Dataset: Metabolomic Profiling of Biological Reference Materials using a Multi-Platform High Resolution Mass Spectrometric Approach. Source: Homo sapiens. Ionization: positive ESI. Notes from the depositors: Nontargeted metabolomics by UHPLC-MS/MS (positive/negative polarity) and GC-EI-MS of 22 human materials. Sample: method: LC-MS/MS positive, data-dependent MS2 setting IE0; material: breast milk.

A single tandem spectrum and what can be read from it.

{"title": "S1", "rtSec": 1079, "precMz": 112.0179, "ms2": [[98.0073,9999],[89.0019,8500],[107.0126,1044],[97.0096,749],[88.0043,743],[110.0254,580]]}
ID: Reads as inorganic or metal-containing ion. This scan alone may not settle the call. Confidence 0.78.
